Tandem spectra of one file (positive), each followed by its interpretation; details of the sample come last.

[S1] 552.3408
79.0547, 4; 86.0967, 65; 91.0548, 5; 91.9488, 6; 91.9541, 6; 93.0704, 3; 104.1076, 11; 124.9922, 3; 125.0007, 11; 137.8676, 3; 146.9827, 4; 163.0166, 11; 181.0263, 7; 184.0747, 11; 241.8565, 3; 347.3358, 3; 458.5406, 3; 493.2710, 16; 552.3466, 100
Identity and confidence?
Neutral losses: C3H9N to 493.2710. Low-mass fragments fit 104.1076 C5H14NO+, 91.0548 C7H7+, 86.0967 C5H12N+, 79.0547 C6H7+. RT 3.0 min. Energy setting: 27.5.

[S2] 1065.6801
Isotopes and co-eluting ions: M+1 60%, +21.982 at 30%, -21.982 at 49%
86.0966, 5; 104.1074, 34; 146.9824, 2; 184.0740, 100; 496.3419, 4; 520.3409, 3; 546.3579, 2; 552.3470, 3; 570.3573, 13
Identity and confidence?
Low-mass fragments fit 104.1074 C5H14NO+, 86.0966 C5H12N+. RT 3.0 min. Energy setting: 27.5.

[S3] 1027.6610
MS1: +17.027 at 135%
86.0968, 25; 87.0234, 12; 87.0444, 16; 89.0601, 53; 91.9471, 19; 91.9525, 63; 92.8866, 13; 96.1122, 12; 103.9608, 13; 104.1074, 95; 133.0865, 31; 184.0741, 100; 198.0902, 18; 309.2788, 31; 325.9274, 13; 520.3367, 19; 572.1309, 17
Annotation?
Low-mass fragments fit 104.1074 C5H14NO+, 89.0601 C4H9O2+, 87.0444 C4H7O2+, 86.0968 C5H12N+. RT 2.9 min. Energy setting: 27.5.

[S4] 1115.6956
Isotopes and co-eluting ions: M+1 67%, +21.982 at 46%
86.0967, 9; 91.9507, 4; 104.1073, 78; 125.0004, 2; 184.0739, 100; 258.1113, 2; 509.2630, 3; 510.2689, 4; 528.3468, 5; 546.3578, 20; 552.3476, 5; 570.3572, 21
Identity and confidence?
Best ion formula, uncertain: C56H104N2NaO14P2+. What was isolated is the M+2 isotope of that ion. RT 3.0 min. Energy setting: 27.5.

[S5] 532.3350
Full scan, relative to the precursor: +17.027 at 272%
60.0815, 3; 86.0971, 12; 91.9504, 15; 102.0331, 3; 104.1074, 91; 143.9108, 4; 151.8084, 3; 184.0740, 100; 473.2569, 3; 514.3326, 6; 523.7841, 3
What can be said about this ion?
Likely the lipid LPC 19:3 (C27H50NO7P, [M+H]+). RT 2.9 min. Energy setting: 27.5.
Peak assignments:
  86.0971 = C5H12N+
  104.1074 = C5H14NO+
  184.0740 = C5H15NO4P+
  514.3326 = C27H49NO6P+ (H2O lost)

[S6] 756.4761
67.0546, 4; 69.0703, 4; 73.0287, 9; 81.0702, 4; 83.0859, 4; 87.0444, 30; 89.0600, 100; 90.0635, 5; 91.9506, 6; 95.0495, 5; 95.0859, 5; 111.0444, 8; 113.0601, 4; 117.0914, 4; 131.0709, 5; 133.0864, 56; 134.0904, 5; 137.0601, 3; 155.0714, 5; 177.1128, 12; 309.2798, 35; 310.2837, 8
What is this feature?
Low-mass fragments fit 95.0859 C7H11+, 89.0600 C4H9O2+, 87.0444 C4H7O2+, 73.0287 C3H5O2+. The spectrum may be mixed. RT 2.9 min. Energy setting: 27.5.

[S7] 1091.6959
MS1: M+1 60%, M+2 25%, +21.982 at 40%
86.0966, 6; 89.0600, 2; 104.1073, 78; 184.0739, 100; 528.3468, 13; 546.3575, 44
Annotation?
Best ion formula, uncertain: C56H105N2O14P2+. RT 2.9 min. Energy setting: 27.5.
Peak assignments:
  86.0966 = C5H12N+
  104.1073 = C5H14NO+
  184.0739 = C5H15NO4P+

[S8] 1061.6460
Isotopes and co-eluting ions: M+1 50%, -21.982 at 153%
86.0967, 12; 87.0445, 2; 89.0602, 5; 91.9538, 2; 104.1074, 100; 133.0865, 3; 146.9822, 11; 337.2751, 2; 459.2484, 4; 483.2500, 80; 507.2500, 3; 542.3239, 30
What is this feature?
A weak lead: LPC 18:2, C26H50NO7P, [2M+Na]+. This ion alone may not settle the call. RT 2.8 min. Energy setting: 27.5.
Peak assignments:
  86.0967 = C5H12N+
  104.1074 = C5H14NO+
  146.9822 = C2H5NaO4P+

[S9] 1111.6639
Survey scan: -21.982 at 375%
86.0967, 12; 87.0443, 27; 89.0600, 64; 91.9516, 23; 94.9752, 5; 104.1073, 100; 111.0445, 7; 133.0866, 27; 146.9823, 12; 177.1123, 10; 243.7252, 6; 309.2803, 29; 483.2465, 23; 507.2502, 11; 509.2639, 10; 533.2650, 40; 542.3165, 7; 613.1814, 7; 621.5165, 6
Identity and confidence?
Low-mass fragments fit 104.1073 C5H14NO+, 89.0600 C4H9O2+, 87.0443 C4H7O2+, 86.0967 C5H12N+. RT 2.9 min. Energy setting: 27.5.

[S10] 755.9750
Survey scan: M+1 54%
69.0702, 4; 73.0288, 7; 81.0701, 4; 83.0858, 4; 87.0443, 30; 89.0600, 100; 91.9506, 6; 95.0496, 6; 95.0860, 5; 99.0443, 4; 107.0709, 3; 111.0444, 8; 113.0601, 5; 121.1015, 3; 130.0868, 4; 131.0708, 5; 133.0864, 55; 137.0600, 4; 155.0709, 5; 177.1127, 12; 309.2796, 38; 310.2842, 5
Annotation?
Low-mass fragments fit 89.0600 C4H9O2+, 87.0443 C4H7O2+, 73.0288 C3H5O2+. RT 2.9 min. Energy setting: 27.5.

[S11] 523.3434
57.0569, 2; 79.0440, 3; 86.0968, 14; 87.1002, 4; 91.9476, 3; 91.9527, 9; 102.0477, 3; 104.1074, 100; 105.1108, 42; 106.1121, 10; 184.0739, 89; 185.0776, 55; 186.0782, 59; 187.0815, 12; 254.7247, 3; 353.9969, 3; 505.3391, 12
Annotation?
Low-mass fragments fit 104.1074 C5H14NO+, 86.0968 C5H12N+. RT 2.9 min. Energy setting: 27.5.

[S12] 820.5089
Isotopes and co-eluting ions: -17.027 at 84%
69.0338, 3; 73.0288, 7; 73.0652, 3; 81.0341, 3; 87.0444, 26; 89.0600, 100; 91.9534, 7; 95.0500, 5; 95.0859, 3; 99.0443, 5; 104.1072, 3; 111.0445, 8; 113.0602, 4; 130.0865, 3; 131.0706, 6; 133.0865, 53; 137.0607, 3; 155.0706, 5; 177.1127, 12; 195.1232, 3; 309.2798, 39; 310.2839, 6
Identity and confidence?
Low-mass fragments fit 89.0600 C4H9O2+, 87.0444 C4H7O2+, 73.0288 C3H5O2+. RT 2.9 min. Energy setting: 27.5.

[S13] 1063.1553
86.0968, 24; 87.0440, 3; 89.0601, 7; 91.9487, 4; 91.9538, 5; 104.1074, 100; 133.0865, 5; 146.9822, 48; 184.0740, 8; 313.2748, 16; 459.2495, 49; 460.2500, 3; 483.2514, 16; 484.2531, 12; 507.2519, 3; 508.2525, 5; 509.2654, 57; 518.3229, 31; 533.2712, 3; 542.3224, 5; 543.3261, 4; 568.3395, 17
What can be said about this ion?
Low-mass fragments fit 104.1074 C5H14NO+, 89.0601 C4H9O2+, 86.0968 C5H12N+. RT 2.9 min. Energy setting: 27.5.

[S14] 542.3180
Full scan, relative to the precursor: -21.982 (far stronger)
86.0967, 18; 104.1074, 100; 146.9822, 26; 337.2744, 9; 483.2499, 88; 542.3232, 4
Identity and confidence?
C26H50NNaO7P+; most likely C26H50NO7P as [M+Na]+. No structure assigned. Likely class: Glycerophospholipids. RT 2.9 min. Energy setting: 27.5.
Peak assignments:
  86.0967 = C5H12N+
  104.1074 = C5H14NO+
  146.9822 = C2H5NaO4P+
  483.2499 = C23H41NaO7P+ (C3H9N lost)
  542.3232 = C26H50NNaO7P+ (precursor)

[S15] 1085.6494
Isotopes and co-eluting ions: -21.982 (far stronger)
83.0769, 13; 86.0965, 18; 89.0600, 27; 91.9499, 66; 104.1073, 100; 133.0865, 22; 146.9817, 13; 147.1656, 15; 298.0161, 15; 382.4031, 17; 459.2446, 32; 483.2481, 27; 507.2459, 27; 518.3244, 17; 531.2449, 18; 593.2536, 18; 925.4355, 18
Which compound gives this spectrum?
A weak lead: LPC 19:3, C27H50NO7P, [2M+Na]+. This ion alone may not settle the call. RT 2.9 min. Energy setting: 27.5.
Peak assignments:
  86.0965 = C5H12N+
  104.1073 = C5H14NO+
  382.4031 = C25H52NO+

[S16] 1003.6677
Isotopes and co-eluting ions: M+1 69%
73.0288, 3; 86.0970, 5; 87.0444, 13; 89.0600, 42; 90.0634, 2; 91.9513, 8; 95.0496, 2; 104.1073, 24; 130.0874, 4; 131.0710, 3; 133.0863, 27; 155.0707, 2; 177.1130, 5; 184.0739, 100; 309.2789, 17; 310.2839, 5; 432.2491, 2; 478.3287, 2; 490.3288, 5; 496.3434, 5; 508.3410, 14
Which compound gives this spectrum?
Low-mass fragments fit 104.1073 C5H14NO+, 89.0600 C4H9O2+, 87.0444 C4H7O2+. RT 2.9 min. Energy setting: 27.5.

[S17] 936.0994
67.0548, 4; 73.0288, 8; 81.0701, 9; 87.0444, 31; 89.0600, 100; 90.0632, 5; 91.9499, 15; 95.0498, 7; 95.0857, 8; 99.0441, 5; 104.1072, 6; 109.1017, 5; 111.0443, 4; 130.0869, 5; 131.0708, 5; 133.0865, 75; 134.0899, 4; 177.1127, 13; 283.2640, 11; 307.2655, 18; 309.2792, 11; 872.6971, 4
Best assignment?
Low-mass fragments fit 109.1017 C8H13+, 104.1072 C5H14NO+, 95.0857 C7H11+, 89.0600 C4H9O2+, 87.0444 C4H7O2+, 81.0701 C6H9+, 73.0288 C3H5O2+. RT 2.9 min. Energy setting: 27.5.

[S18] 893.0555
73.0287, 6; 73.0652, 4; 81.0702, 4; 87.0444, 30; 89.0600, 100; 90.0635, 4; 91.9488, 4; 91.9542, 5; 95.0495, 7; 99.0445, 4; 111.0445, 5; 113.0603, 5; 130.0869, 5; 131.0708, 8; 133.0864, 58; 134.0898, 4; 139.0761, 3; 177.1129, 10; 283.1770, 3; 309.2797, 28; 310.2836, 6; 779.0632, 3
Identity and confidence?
Low-mass fragments fit 89.0600 C4H9O2+, 87.0444 C4H7O2+, 73.0287 C3H5O2+. RT 2.8 min. Energy setting: 27.5.

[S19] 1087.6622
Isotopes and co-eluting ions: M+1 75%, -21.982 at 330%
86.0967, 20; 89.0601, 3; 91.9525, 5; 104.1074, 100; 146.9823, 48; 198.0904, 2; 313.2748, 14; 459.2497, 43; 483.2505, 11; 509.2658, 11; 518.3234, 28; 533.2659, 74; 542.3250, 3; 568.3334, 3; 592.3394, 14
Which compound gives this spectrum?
Low-mass fragments fit 104.1074 C5H14NO+, 86.0967 C5H12N+. RT 3.0 min. Energy setting: 27.5.

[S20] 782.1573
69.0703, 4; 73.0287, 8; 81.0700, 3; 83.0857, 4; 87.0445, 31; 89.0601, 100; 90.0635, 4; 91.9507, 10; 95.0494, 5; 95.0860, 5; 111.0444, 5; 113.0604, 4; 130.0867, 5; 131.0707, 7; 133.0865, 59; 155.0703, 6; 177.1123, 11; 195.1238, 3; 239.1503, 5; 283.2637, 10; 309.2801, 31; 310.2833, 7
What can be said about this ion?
Low-mass fragments fit 89.0601 C4H9O2+, 87.0445 C4H7O2+, 73.0287 C3H5O2+. The spectrum may be mixed. RT 2.9 min. Energy setting: 27.5.

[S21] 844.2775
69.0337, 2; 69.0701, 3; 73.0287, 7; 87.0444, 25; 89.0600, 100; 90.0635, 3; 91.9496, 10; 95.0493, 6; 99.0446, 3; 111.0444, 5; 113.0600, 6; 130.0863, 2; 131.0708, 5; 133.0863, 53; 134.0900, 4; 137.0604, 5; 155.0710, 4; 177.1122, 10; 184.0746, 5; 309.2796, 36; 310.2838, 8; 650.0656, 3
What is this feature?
Low-mass fragments fit 89.0600 C4H9O2+, 87.0444 C4H7O2+, 73.0287 C3H5O2+. RT 2.9 min. Energy setting: 27.5.

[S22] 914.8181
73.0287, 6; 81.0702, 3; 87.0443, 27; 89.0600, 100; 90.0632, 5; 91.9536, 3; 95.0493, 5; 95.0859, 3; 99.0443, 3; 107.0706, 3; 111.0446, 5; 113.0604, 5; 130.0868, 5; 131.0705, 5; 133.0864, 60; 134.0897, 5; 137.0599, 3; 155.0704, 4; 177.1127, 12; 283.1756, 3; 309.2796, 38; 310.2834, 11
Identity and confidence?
Best ion formula, uncertain: C58H108NO6+. The call may need more than this one scan. The spectrum may be mixed. RT 2.9 min. Energy setting: 27.5.
Peak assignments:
  73.0287 = C3H5O2+
  87.0443 = C4H7O2+
  95.0493 = C6H7O+
  111.0446 = C6H7O2+
  113.0604 = C6H9O2+
  131.0705 = C6H11O3+
  309.2796 = C20H37O2+

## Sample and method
Species: Mus musculus
MS platform: Thermo Q Exactive Orbitrap
Medium: linoleic acid-enriched diet
Treatment: dimethyl fumarate
Material: blood plasma
Sample: diet: LA; chromatography: Reversed phase; Thermo Acclaim C30 (150 x 2.1mm,3um); sample source: Plasma
Title: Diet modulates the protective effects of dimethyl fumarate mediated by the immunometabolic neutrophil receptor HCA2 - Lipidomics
